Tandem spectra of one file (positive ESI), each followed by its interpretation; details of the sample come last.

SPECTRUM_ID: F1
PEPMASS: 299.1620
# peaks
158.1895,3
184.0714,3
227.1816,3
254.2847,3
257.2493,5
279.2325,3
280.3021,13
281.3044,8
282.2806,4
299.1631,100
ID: Ion formula probably C12H28O6P+. The call may need more than this one scan. Retention 7.5 min.

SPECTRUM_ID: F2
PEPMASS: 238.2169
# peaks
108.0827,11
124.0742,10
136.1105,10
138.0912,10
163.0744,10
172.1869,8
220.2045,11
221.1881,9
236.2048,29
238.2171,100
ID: Ion formula probably C15H28NO+. Retention 6.2 min.

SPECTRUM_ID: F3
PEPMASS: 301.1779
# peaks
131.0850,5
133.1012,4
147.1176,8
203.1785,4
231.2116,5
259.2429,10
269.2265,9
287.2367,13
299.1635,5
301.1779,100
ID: Ion formula probably C19H25O3+. A better scan would help confirm this. Retention 7.1 min.

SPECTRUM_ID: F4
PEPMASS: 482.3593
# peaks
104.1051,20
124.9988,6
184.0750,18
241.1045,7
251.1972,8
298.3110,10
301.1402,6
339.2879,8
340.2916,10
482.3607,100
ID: Ion formula probably C24H53NO6P+. A better scan would help confirm this. Retention 7.7 min.

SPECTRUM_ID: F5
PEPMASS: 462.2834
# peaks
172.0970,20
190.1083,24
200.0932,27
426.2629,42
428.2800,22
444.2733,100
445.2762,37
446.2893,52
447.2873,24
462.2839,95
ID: Ion formula probably C26H40NO6+. Retention 5.8 min.
Peaks: 172.0970 = C8H14NO3+ | 190.1083 = C8H16NO4+ | 200.0932 = C9H14NO4+ | 426.2629 = C26H36NO4+ | 444.2733 = C26H38NO5+ | 462.2839 = C26H40NO6+ (precursor)

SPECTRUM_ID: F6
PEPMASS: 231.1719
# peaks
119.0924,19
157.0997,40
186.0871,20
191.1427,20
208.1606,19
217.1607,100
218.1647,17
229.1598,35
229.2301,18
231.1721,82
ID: Composition C14H24NaO+; not identified further. This ion alone may not settle the call. Retention 8.0 min.

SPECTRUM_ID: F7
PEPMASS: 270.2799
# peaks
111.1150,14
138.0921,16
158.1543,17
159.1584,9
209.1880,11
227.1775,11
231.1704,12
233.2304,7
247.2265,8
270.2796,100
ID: Ion formula probably C17H36NO+. Retention 8.3 min.

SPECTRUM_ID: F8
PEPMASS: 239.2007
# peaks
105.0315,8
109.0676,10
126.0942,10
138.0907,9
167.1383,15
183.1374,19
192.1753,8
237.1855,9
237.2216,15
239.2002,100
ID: Composition C15H27O2+; not identified further. Retention 8.3 min.

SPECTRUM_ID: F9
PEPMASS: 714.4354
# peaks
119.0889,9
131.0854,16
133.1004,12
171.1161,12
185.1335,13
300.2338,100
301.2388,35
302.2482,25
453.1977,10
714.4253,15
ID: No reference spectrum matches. No confident formula. Low-mass fragments fit 131.0854 C10H11+. Retention 6.4 min.

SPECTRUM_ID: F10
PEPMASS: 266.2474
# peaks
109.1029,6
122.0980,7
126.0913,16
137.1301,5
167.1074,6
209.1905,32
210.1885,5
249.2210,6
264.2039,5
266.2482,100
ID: Composition C17H32NO+; not identified further. Retention 8.0 min.

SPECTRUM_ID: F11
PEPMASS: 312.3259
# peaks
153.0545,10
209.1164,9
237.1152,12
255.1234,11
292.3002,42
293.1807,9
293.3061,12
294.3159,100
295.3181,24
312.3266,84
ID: Ion C20H42NO+, likely [M+H]+ of C20H41NO; structure open. Retention 7.8 min.

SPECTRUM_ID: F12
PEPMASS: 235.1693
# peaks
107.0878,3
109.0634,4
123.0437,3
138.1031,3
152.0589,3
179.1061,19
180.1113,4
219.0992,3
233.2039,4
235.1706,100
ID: Ion C15H23O2+, likely [M+H]+ of C15H22O2; structure open. Retention 7.1 min.

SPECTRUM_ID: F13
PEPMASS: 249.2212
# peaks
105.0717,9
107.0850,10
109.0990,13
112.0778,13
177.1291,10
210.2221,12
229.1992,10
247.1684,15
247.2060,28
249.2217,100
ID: Ion formula probably C17H29O+. Retention 8.7 min.

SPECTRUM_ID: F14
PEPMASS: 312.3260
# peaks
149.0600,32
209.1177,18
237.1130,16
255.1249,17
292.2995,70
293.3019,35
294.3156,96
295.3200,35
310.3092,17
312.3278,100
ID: Composition C20H42NO+; not identified further. Retention 7.7 min.

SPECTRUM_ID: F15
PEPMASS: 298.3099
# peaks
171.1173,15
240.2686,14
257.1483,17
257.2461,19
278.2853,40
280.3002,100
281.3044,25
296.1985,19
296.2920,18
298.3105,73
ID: Ion C19H40NO+, likely [M+H]+ of C19H39NO; structure open. Retention 7.5 min.

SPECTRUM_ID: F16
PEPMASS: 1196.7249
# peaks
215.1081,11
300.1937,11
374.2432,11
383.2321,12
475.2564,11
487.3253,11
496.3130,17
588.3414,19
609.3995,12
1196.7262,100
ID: Ion formula probably C60H98N11O14+. Retention 6.8 min.
Peaks: 215.1081 = C14H15O2+ | 1196.7262 = C60H98N11O14+ (precursor)

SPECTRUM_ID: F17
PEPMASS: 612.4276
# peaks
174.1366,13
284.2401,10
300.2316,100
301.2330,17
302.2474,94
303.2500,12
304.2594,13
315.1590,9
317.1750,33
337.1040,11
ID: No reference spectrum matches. No confident formula. Retention 6.2 min.

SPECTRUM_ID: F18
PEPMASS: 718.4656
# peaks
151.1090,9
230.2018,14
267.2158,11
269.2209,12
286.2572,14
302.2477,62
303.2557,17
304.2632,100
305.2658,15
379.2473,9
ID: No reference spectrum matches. No confident formula. Retention 6.5 min.

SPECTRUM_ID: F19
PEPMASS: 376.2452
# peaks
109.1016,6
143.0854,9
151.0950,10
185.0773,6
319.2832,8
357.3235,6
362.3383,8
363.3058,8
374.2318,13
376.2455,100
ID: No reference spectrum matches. No confident formula. Low-mass fragments fit 109.1016 C8H13+. Retention 8.4 min.

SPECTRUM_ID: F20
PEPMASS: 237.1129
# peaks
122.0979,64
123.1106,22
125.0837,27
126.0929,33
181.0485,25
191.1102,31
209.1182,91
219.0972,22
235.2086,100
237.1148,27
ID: Ion formula probably C13H17O4+. A better scan would help confirm this. Much of the strong signal is not assigned to this ion. Retention 6.3 min.

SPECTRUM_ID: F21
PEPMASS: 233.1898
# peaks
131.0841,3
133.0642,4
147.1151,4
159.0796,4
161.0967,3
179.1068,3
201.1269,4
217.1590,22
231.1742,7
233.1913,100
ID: Composition C16H25O+; not identified further. Retention 8.1 min.

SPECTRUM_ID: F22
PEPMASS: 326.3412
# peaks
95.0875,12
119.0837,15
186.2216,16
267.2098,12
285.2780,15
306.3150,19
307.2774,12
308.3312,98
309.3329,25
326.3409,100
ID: Composition C21H44NO+; not identified further. Retention 8.3 min.

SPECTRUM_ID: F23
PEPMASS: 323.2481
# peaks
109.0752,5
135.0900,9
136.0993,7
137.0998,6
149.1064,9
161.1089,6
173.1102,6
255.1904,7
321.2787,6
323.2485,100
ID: Ion formula probably C22H31N2+. A better scan would help confirm this. Retention 6.6 min.

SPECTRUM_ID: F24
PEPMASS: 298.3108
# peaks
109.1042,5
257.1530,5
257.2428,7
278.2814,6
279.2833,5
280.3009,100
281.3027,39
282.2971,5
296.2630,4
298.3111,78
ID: Ion C19H40NO+, likely [M+H]+ of C19H39NO; structure open. A better scan would help confirm this. Retention 7.6 min.
Peaks: 280.3009 = C19H38N+ | 298.3111 = C19H40NO+ (precursor)

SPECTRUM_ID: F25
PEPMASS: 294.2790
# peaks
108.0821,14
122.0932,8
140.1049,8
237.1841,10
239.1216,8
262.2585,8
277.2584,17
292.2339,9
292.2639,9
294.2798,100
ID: Ion formula probably C19H36NO+. A better scan would help confirm this. Retention 8.3 min.

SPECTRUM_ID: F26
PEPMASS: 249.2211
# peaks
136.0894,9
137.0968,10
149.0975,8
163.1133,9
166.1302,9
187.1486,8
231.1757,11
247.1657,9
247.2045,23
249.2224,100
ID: Ion C17H29O+, likely [M+H]+ of C17H28O; structure open. Retention 5.9 min.

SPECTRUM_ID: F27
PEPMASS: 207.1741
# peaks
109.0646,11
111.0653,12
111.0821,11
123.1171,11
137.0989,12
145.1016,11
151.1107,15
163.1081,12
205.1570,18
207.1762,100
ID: Ion C14H23O+, likely [M+H]+ of C14H22O; structure open. Retention 7.6 min.

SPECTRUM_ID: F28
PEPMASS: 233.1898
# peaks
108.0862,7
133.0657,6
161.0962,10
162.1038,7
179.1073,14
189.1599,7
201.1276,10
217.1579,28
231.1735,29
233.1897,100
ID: Ion C16H25O+, likely [M+H]+ of C16H24O; structure open. Retention 7.9 min.

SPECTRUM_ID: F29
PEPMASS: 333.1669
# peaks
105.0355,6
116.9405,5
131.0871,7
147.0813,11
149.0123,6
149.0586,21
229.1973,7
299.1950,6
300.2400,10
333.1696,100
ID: Ion formula probably C17H26NaO5+. Retention 6.1 min.

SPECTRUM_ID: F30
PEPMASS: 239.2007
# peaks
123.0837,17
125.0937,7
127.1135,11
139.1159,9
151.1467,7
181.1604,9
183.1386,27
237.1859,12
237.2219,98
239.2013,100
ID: Ion formula probably C15H27O2+. Retention 8.7 min.

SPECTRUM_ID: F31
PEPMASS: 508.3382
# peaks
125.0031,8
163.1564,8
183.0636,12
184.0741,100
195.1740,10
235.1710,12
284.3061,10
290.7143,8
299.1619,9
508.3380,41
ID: A weak lead: LPC 17:1, C25H50NO7P, [M+H]+. Retention 7.3 min.
Peaks: 184.0741 = C5H15NO4P+ | 195.1740 = C13H23O+ | 235.1710 = C15H23O2+ | 299.1619 = C12H28O6P+ | 508.3380 = C25H51NO7P+ (precursor)

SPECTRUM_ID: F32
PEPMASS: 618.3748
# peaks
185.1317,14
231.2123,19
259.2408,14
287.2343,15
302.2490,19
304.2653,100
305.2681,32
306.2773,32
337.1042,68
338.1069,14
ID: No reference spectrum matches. Candidate ion formulas, none certain: C29H58NNaO9P+ (score 0.14, explains 96%). Retention 6.9 min.

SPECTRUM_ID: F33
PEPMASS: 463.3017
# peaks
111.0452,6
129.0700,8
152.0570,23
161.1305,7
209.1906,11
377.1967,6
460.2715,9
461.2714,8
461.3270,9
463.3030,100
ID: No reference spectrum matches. No confident formula. Low-mass fragments fit 129.0700 C10H9+, 111.0452 C6H7O2+. Retention 8.0 min.

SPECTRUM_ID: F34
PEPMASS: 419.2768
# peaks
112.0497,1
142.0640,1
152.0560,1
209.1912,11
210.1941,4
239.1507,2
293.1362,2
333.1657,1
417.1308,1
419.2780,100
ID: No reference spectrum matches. No confident formula. Low-mass fragments fit 112.0497 C4H6N3O+. Retention 8.2 min.

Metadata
Organism: Tunicata
Instrument: Bruker Maxis qTOF
Preparation in this study: Tunicate extracts analysed on a Bruker Maxis qTOF mass spectrometer.
Sample metadata: method: Bruker Maxis qTOF; setting: South Africa marine collection; material: tunicate extract
Project: South African Tunicate Collection
